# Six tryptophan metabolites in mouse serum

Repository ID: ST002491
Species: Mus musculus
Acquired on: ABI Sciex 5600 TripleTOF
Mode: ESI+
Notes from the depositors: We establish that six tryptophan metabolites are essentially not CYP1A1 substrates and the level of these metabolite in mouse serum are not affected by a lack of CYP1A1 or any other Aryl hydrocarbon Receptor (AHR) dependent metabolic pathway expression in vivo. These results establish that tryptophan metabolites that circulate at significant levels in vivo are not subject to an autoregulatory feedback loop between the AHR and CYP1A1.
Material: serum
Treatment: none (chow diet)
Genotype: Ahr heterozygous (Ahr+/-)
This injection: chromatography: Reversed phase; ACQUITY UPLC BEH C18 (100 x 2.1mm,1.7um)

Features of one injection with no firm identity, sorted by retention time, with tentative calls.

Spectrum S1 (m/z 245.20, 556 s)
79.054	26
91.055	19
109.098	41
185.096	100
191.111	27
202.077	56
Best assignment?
Likely inorganic or metal-containing ion. This scan alone may not settle the call. Confidence 0.78.

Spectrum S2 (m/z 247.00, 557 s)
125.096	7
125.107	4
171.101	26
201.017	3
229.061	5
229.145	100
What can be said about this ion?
Unknown.

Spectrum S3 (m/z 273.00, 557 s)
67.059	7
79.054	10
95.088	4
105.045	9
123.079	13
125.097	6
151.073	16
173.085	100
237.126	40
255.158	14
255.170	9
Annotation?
Likely inorganic or metal-containing ion. This scan alone may not settle the call. Confidence 0.78.

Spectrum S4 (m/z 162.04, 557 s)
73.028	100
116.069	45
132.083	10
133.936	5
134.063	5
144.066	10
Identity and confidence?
Fragments with one fitting formula: 73.028 C3H5O2+.

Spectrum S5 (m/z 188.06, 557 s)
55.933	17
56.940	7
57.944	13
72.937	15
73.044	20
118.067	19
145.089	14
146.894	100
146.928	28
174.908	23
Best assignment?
Likely inorganic or metal-containing ion. This scan alone may not settle the call. Confidence 0.78.

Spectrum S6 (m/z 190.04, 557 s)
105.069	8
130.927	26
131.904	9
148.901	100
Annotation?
Likely inorganic or metal-containing ion. This scan alone may not settle the call. Confidence 0.78.

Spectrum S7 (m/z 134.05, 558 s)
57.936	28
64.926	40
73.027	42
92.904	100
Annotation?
Likely inorganic or metal-containing ion. This scan alone may not settle the call. Confidence 0.78.

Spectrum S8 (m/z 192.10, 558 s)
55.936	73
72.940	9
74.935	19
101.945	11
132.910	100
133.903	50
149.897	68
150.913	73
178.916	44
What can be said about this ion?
Likely inorganic or metal-containing ion. This scan alone may not settle the call. Confidence 0.78.

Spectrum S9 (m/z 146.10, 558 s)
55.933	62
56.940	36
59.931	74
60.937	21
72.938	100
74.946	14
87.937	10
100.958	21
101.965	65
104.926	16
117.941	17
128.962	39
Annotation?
Likely inorganic or metal-containing ion. Confidence 0.80.

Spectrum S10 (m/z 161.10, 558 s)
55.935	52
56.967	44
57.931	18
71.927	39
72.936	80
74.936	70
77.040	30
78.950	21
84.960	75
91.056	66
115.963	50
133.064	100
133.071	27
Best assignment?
Likely inorganic or metal-containing ion. This scan alone may not settle the call. Confidence 0.78.

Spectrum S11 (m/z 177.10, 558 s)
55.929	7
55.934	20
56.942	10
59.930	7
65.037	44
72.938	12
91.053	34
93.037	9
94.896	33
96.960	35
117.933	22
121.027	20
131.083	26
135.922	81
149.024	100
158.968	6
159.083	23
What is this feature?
Likely inorganic or metal-containing ion. This scan alone may not settle the call. Confidence 0.78.

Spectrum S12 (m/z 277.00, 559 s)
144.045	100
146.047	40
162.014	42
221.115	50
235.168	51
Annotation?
Likely inorganic or metal-containing ion. This scan alone may not settle the call. Confidence 0.78.

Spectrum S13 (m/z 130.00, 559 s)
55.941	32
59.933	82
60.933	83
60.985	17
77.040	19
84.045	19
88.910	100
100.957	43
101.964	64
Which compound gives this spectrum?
Likely inorganic or metal-containing ion. Confidence 0.80.

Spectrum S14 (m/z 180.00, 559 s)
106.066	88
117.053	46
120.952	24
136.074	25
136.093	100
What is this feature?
Likely inorganic or metal-containing ion. This scan alone may not settle the call. Confidence 0.78.

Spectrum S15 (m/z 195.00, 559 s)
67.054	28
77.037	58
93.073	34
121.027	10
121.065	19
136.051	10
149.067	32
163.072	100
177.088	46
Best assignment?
Unknown.

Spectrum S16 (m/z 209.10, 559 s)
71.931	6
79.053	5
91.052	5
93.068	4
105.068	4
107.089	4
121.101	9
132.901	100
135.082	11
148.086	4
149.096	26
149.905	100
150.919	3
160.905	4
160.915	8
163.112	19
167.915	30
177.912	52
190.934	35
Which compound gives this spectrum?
Likely inorganic or metal-containing ion. Confidence 0.80.
